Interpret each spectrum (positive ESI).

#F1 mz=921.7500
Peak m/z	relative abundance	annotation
921.752	999	C57H102NaO7+ precursor
639.495	150
321.240	148	C18H34NaO3+
81.070	100	C6H9+
319.224	82	C18H32NaO3+
641.515	74
95.086	70	C7H11+
121.101	48	C9H13+
93.070	40	C7H9+
109.101	40	C8H13+
135.117	33	C10H15+
603.533	22
83.086	22	C6H11+
91.915	21
97.101	20	C7H13+
107.086	19	C8H11+
601.519	15
606.551	14
Assignment: Best ion formula, uncertain: C57H102NaO7+. Eluted at 22.4 min.

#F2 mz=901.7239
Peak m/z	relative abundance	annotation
901.726	999	C57H98NaO6+ precursor
621.486	253
81.070	180	C6H9+
95.086	170	C7H11+
599.504	103
109.101	78	C8H13+
93.070	65	C7H9+
79.054	55	C6H7+
91.054	44	C7H7+
121.101	42	C9H13+
107.085	42	C8H11+
123.117	41	C9H15+
135.116	38	C10H15+
83.086	36	C6H11+
119.086	33	C9H11+
601.519	33
133.101	33	C10H13+
161.132	28	C12H17+
Assignment: Best ion formula, uncertain: C57H98NaO6+. Eluted at 22.4 min.

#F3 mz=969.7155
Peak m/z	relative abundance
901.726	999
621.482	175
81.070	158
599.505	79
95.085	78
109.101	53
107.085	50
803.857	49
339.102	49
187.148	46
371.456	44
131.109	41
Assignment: Fragments with one fitting formula: 109.101 C8H13+, 107.085 C8H11+, 95.085 C7H11+, 81.070 C6H9+. Eluted at 22.4 min.

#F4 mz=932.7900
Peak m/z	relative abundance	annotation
603.535	999	C39H71O4+
503.409	568	C32H55O4+
95.086	538	C7H11+
633.506	493	C39H69O6+
81.070	470	C6H9+
109.101	260	C8H13+
121.101	233	C9H13+
83.086	232	C6H11+
93.070	227	C7H9+
135.117	211	C10H15+
79.054	208	C6H7+
635.524	197	C39H71O6+
97.101	195	C7H13+
601.515	186
517.426	184	C33H57O4+
107.086	170	C8H11+
147.117	154	C11H15+
105.070	137	C8H9+
Assignment: Best ion formula, uncertain: C57H106NO8+. Eluted at 22.4 min.

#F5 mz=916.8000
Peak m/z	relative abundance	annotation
617.514	999	C39H69O5+
601.519	953	C39H69O4+
95.086	931	C7H11+
81.070	927	C6H9+
619.530	566	C39H71O5+
109.101	511	C8H13+
121.101	491	C9H13+
603.534	400	C39H71O4+
599.503	391	C39H67O4+
83.086	375	C6H11+
93.070	351	C7H9+
97.101	333	C7H13+
135.117	321	C10H15+
123.117	256	C9H15+
107.086	254	C8H11+
79.054	230	C6H7+
149.132	207	C11H17+
339.290	203	C21H39O3+
Assignment: Best ion formula, uncertain: C57H106NO7+. Eluted at 22.4 min.

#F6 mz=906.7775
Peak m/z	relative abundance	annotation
577.519	999	C37H69O4+
81.070	499	C6H9+
95.086	413	C7H11+
633.508	308	C39H69O6+
503.411	262	C32H55O4+
607.491	253	C37H67O6+
109.101	243	C8H13+
83.086	219	C6H11+
121.101	191	C9H13+
107.085	150	C8H11+
79.055	144	C6H7+
477.394	136	C30H53O4+
93.070	123	C7H9+
147.117	119	C11H15+
97.101	117	C7H13+
313.273	114	C19H37O3+
575.505	73	C37H67O4+
85.101	72	C6H13+
Assignment: Best ion formula, uncertain: C55H104NO8+. Eluted at 22.4 min.

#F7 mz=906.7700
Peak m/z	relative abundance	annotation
577.519	999	C37H69O4+
81.070	529	C6H9+
95.086	463	C7H11+
633.511	276	C39H69O6+
607.493	265	C37H67O6+
503.412	259	C32H55O4+
109.101	253	C8H13+
121.101	212	C9H13+
575.505	209	C37H67O4+
147.117	158	C11H15+
83.086	153	C6H11+
79.054	140	C6H7+
165.127	119	C11H17O+
85.101	118	C6H13+
477.394	116	C30H53O4+
135.117	113	C10H15+
99.081	105	C6H11O+
93.070	66	C7H9+
Assignment: Best ion formula, uncertain: C55H104NO8+. Eluted at 22.4 min.

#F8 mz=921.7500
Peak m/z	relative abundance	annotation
921.752	999	C57H102NaO7+ precursor
639.496	144
95.086	122	C7H11+
81.070	111	C6H9+
321.240	110	C18H34NaO3+
641.511	95
319.226	83
109.101	70	C8H13+
121.102	68	C9H13+
93.070	56	C7H9+
83.086	50	C6H11+
135.116	31
97.102	25	C7H13+
79.054	22	C6H7+
602.523	21
123.117	19	C9H15+
603.532	18
111.117	18	C8H15+
Assignment: Best ion formula, uncertain: C57H102NaO7+. Eluted at 22.4 min.

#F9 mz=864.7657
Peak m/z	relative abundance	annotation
591.498	999	C37H67O5+
577.518	488	C37H69O4+
95.086	478	C7H11+
261.222	363	C18H29O+
573.487	355
81.070	341	C6H9+
551.504	304	C35H67O4+
109.101	294	C8H13+
565.484	258	C35H65O5+
85.101	175	C6H13+
243.210	173	C18H27+
135.117	162	C10H15+
93.070	161	C7H9+
121.101	160	C9H13+
83.086	157	C6H11+
279.232	156	C18H31O2+
313.273	152	C19H37O3+
97.101	138	C7H13+
Assignment: Best ion formula, uncertain: C53H102NO7+. Eluted at 22.4 min.

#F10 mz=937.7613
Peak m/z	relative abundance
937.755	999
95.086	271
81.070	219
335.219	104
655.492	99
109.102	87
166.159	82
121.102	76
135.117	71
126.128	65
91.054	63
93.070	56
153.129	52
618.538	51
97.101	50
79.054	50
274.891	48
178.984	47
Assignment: Fragments with one fitting formula: 166.159 C11H20N+, 135.117 C10H15+, 126.128 C8H16N+, 121.102 C9H13+, 109.102 C8H13+, 97.101 C7H13+, 95.086 C7H11+, 93.070 C7H9+, 91.054 C7H7+, 81.070 C6H9+, 79.054 C6H7+. Commonly read as 91.054 (benzyl or tropylium), though other structures fit. Eluted at 22.4 min.

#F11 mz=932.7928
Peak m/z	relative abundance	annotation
603.534	999	C39H71O4+
81.070	839	C6H9+
503.410	747	C32H55O4+
95.086	577	C7H11+
633.511	361	C39H69O6+
83.086	350	C6H11+
135.117	338	C10H15+
109.101	338	C8H13+
121.101	332	C9H13+
93.070	301	C7H9+
601.521	266	C39H69O4+
107.086	263	C8H11+
97.101	249	C7H13+
339.289	247	C21H39O3+
147.117	185	C11H15+
635.521	182
79.055	176	C6H7+
119.086	158	C9H11+
Assignment: Best ion formula, uncertain: C57H106NO8+. Eluted at 22.5 min.

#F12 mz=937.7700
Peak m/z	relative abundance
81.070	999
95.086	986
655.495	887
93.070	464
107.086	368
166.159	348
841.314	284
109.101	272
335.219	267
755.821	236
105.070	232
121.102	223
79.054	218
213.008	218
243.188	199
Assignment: Fragments with one fitting formula: 166.159 C11H20N+, 121.102 C9H13+, 109.101 C8H13+, 107.086 C8H11+, 105.070 C8H9+, 95.086 C7H11+, 93.070 C7H9+, 81.070 C6H9+, 79.054 C6H7+. Eluted at 22.5 min.

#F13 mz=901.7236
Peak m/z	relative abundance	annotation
901.725	999	C57H98NaO6+ precursor
621.487	203
81.070	194	C6H9+
95.086	122	C7H11+
599.503	77
93.070	70	C7H9+
109.101	65	C8H13+
601.515	58	C37H70NaO4+
79.054	49	C6H7+
107.086	41	C8H11+
121.101	39	C9H13+
603.532	36
135.117	33	C10H15+
123.117	28	C9H15+
91.054	27	C7H7+
83.086	25	C6H11+
105.070	23	C8H9+
133.101	13	C10H13+
Assignment: Best ion formula, uncertain: C57H98NaO6+. Eluted at 22.5 min.

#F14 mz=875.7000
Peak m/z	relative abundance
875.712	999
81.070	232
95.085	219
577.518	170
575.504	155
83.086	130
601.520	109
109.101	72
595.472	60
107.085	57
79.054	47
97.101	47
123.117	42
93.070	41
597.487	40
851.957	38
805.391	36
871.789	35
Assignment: Fragments with one fitting formula: 123.117 C9H15+, 109.101 C8H13+, 107.085 C8H11+, 97.101 C7H13+, 95.085 C7H11+, 93.070 C7H9+, 83.086 C6H11+, 81.070 C6H9+, 79.054 C6H7+. Eluted at 22.5 min.

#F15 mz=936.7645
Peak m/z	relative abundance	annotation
936.762	999	C57H103NNaO7+ precursor
81.070	509	C6H9+
95.086	370	C7H11+
79.054	262	C6H7+
109.101	256	C8H13+
93.070	250	C7H9+
126.128	231	C8H16N+
121.101	124	C9H13+
599.505	112
320.259	107	C20H34NO2+
91.054	103	C7H7+
83.086	94	C6H11+
105.070	88	C8H9+
166.160	88	C11H20N+
119.086	82	C9H11+
145.101	69	C11H13+
91.909	67
492.377	63
Assignment: Best ion formula, uncertain: C57H103NNaO7+. Another ion of the same compound would help confirm this. Eluted at 22.5 min.

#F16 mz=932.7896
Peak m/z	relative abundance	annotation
603.535	999	C39H71O4+
95.086	745	C7H11+
503.409	580	C32H55O4+
81.070	576	C6H9+
633.510	406	C39H69O6+
121.102	370	C9H13+
109.101	368	C8H13+
83.086	273	C6H11+
97.101	255	C7H13+
601.518	254	C39H69O4+
135.117	248	C10H15+
93.070	240	C7H9+
339.289	236	C21H39O3+
165.128	232	C11H17O+
107.086	207	C8H11+
147.117	173	C11H15+
265.253	149	C18H33O+
785.662	141	C50H89O6+
Assignment: Best ion formula, uncertain: C57H106NO8+. Eluted at 22.5 min.

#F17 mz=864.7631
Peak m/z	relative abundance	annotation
591.498	999	C37H67O5+
95.086	487	C7H11+
577.519	459	C37H69O4+
551.503	421	C35H67O4+
81.070	370	C6H9+
109.101	281	C8H13+
573.488	266
261.222	262	C18H29O+
83.086	216	C6H11+
121.101	169	C9H13+
565.487	168	C35H65O5+
243.211	163	C18H27+
135.116	151	C10H15+
85.101	149	C6H13+
149.132	130	C11H17+
97.101	117	C7H13+
123.117	112	C9H15+
93.070	102	C7H9+
Assignment: Best ion formula, uncertain: C53H102NO7+. Eluted at 22.5 min.

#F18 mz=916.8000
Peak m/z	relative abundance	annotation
617.514	999	C39H69O5+
601.519	991	C39H69O4+
95.086	801	C7H11+
81.070	748	C6H9+
619.529	511	C39H71O5+
599.503	486	C39H67O4+
603.535	456	C39H71O4+
109.101	419	C8H13+
121.101	384	C9H13+
135.117	341	C10H15+
83.086	318	C6H11+
93.070	313	C7H9+
97.101	258	C7H13+
107.086	207	C8H11+
339.290	187	C21H39O3+
149.133	180	C11H17+
79.054	170	C6H7+
123.117	170	C9H15+
Assignment: Best ion formula, uncertain: C57H106NO7+. Eluted at 22.5 min.

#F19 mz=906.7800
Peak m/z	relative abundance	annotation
577.518	999	C37H69O4+
81.070	581	C6H9+
95.086	581	C7H11+
633.508	286	C39H69O6+
503.412	285	C32H55O4+
109.101	234	C8H13+
607.494	226	C37H67O6+
121.101	221	C9H13+
107.086	204	C8H11+
83.086	194	C6H11+
93.070	190	C7H9+
605.475	189	C37H65O6+
603.529	167
165.128	163	C11H17O+
85.101	146	C6H13+
97.101	145	C7H13+
105.070	140	C8H9+
123.117	131	C9H15+
Assignment: Best ion formula, uncertain: C55H104NO8+. Eluted at 22.5 min.

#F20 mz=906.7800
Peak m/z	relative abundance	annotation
577.519	999	C37H69O4+
95.086	669	C7H11+
81.070	641	C6H9+
503.410	382	C32H55O4+
109.101	322	C8H13+
633.509	287	C39H69O6+
83.086	248	C6H11+
607.492	231	C37H67O6+
575.503	224	C37H67O4+
121.101	223	C9H13+
605.475	221	C37H65O6+
477.396	217	C30H53O4+
97.101	197	C7H13+
293.211	175	C18H29O3+
147.117	154	C11H15+
93.070	151	C7H9+
123.117	151	C9H15+
149.133	145	C11H17+
Assignment: Best ion formula, uncertain: C55H104NO8+. Eluted at 22.5 min.

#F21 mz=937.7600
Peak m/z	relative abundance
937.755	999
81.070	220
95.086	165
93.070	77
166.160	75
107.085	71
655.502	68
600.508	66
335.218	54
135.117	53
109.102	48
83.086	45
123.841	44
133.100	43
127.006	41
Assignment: Fragments with one fitting formula: 166.160 C11H20N+, 135.117 C10H15+, 109.102 C8H13+, 107.085 C8H11+, 95.086 C7H11+, 93.070 C7H9+, 83.086 C6H11+, 81.070 C6H9+. Eluted at 22.5 min.

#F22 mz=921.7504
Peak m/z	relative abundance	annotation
921.752	999	C57H102NaO7+ precursor
639.497	188
319.225	134	C18H32NaO3+
95.086	126	C7H11+
81.070	103	C6H9+
321.239	88	C18H34NaO3+
641.513	77
83.086	55	C6H11+
97.101	41	C7H13+
109.102	41	C8H13+
121.101	37	C9H13+
93.070	20	C7H9+
107.086	19	C8H11+
135.118	19	C10H15+
339.290	16	C21H39O3+
123.117	16	C9H15+
133.101	14	C10H13+
605.539	12	C35H73O7+
Assignment: Best ion formula, uncertain: C57H102NaO7+. Eluted at 22.5 min.

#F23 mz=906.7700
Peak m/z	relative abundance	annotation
577.520	999	C37H69O4+
81.070	515	C6H9+
95.086	454	C7H11+
503.410	339	C32H55O4+
607.493	286	C37H67O6+
633.513	271	C39H69O6+
575.503	269	C37H67O4+
109.101	240	C8H13+
135.117	206	C10H15+
147.117	198	C11H15+
83.086	179	C6H11+
121.101	162	C9H13+
165.127	161	C11H17O+
293.211	154	C18H29O3+
107.086	151	C8H11+
477.394	145	C30H53O4+
603.536	135	C39H71O4+
93.070	128	C7H9+
Assignment: Best ion formula, uncertain: C55H104NO8+. Eluted at 22.6 min.

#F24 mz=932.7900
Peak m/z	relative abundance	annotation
603.533	999	C39H71O4+
503.410	712	C32H55O4+
81.070	588	C6H9+
95.086	550	C7H11+
601.521	320	C39H69O4+
121.101	286	C9H13+
633.505	258
83.086	242	C6H11+
93.070	238	C7H9+
97.101	230	C7H13+
339.289	210	C21H39O3+
109.101	199	C8H13+
165.127	191	C11H17O+
635.523	184	C39H71O6+
135.117	166	C10H15+
265.253	151	C18H33O+
107.086	149	C8H11+
105.070	148	C8H9+
Assignment: Best ion formula, uncertain: C57H106NO8+. Eluted at 22.6 min.

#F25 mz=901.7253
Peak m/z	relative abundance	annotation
901.725	999	C57H98NaO6+ precursor
621.484	182	C39H66NaO4+
81.070	177	C6H9+
95.086	164	C7H11+
599.503	82
601.518	81
109.101	71	C8H13+
93.070	65	C7H9+
79.054	52	C6H7+
121.101	50	C9H13+
107.086	48	C8H11+
123.117	35	C9H15+
91.054	33	C7H7+
83.086	33	C6H11+
135.117	33	C10H15+
603.532	30	C37H72NaO4+
623.498	17
149.133	15	C11H17+
Assignment: Best ion formula, uncertain: C57H98NaO6+. Eluted at 22.6 min.

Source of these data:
Sample origin: Serratia plymuthica
Acquired on: Q-Exactive
Preparation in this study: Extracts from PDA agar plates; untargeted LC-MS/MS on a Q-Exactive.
Medium: PDA agar
Treatment: monoculture
Data set: Fusarium - Serratia Interaction
